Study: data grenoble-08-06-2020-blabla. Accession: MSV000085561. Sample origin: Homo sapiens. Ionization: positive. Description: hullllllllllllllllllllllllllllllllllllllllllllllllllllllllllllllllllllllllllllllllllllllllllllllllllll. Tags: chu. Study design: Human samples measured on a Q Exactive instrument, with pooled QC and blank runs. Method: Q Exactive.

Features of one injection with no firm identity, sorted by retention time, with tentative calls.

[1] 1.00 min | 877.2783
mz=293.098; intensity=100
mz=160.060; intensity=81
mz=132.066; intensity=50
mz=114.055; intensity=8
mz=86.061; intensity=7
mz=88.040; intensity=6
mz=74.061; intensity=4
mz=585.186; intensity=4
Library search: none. No confident formula. By mass alone: 132.066 C5H10NO3+, 114.055 C5H8NO2+, 88.040 C3H6NO2+, 86.061 C4H8NO+.

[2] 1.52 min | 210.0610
mz=129.018; intensity=100; annotation=C5H5O4+
mz=147.029; intensity=65; annotation=C5H7O5+
mz=157.013; intensity=54; annotation=C6H5O5+
mz=164.107; intensity=22
mz=175.024; intensity=19; annotation=C6H7O6+
mz=139.003; intensity=19
mz=148.019; intensity=16
mz=97.008; intensity=12
mz=134.096; intensity=9
mz=111.008; intensity=8; annotation=C5H3O3+
mz=120.024; intensity=7
mz=186.966; intensity=7
mz=120.081; intensity=7
mz=55.055; intensity=7; annotation=C4H7+
[M+NH4]+ of C6H8O7, probably Citric acid, O=C(O)CC(O)(CC(=O)O)C(=O)O. (p = 0.89).
Ranked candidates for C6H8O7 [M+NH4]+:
- Citric acid, O=C(O)CC(O)(CC(=O)O)C(=O)O: 0.89
- other: 0.11

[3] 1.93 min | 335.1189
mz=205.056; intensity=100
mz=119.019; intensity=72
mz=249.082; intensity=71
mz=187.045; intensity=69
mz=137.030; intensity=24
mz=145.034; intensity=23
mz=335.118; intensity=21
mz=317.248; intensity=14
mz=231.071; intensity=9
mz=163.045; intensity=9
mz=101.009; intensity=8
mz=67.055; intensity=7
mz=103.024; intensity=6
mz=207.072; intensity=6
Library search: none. No confident formula. By mass alone: 67.055 C5H7+.

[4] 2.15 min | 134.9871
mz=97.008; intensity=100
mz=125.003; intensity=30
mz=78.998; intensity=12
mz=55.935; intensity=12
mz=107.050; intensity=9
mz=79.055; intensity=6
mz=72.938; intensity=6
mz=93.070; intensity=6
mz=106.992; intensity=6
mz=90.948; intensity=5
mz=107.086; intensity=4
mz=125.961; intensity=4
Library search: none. No confident formula.

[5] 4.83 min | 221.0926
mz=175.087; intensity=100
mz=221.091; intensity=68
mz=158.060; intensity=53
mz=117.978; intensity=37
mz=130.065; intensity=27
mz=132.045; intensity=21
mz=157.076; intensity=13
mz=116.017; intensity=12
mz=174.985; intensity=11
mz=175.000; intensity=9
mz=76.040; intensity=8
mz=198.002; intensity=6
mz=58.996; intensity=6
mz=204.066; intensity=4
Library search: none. No confident formula. Mass differences fit CH2O2 to 175.087, CH2O2 + H2O to 157.076. By mass alone: 157.076 C10H9N2+, 132.045 C8H6NO+, 130.065 C9H8N+, 76.040 C2H6NO2+. Commonly read as 130.065 (indole methylene), though other structures fit.

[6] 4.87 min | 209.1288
mz=209.129; intensity=100; annotation=C11H17N2O2+ (precursor)
mz=84.081; intensity=71; annotation=C5H10N+
mz=181.134; intensity=30; annotation=C10H17N2O+
mz=98.061; intensity=10; annotation=C5H8NO+
mz=67.055; intensity=3; annotation=C5H7+
mz=112.076; intensity=3
Tentative composition C11H17N2O2+. Class: Carboxylic acids and derivatives. (p = 0.77)

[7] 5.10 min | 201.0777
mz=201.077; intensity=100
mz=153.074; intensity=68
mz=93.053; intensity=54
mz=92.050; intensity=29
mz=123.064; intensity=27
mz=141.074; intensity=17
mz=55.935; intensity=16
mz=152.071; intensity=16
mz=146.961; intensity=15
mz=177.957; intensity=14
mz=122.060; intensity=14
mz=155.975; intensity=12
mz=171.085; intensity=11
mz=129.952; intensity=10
Tentative composition C9H14NO2S+. What was isolated is the M+1 isotope of that ion.

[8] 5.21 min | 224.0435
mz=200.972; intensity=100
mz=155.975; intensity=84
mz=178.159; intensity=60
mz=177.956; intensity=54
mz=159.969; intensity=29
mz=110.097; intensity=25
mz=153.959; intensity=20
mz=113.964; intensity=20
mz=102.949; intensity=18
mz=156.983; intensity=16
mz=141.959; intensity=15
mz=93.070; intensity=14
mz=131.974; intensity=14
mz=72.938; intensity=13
Likely inorganic or metal-containing ion. (p = 0.65)

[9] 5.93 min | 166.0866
mz=120.081; intensity=100; annotation=C8H10N+
mz=142.967; intensity=18
mz=84.960; intensity=12
mz=166.086; intensity=7; annotation=C9H12NO2+ (precursor)
mz=103.055; intensity=5; annotation=C8H7+
mz=131.049; intensity=3
mz=83.930; intensity=3
Tentative composition C9H12NO2+. The call may need more than this one scan. (p = 0.55)

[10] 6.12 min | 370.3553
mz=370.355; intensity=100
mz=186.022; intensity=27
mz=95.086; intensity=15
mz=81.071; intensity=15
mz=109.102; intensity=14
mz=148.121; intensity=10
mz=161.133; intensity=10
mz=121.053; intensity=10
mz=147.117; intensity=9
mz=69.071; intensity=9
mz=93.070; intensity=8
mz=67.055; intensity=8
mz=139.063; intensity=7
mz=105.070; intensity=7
The ion is C27H45+. Class: Steroids and steroid derivatives. What was isolated is the M+1 isotope of that ion. (p = 0.98)

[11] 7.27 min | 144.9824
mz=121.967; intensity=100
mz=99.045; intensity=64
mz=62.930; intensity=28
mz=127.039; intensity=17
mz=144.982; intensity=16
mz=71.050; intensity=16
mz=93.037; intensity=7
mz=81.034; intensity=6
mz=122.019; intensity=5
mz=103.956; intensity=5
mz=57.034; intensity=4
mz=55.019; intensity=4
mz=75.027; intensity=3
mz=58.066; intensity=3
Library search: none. No confident formula.

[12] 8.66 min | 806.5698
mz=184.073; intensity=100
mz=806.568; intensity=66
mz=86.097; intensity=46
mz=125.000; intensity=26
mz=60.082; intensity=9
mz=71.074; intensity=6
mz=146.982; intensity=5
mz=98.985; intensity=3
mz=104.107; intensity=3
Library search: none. No confident formula. By mass alone: 86.097 C5H12N+, 60.082 C3H10N+.

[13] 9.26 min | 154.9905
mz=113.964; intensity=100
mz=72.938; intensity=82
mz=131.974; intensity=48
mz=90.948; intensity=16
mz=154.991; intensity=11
Likely inorganic or metal-containing ion. (p = 0.80)

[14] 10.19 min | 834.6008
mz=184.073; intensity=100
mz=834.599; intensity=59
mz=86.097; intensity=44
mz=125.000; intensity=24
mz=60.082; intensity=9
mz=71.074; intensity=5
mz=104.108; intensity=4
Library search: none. No confident formula. By mass alone: 86.097 C5H12N+, 60.082 C3H10N+.
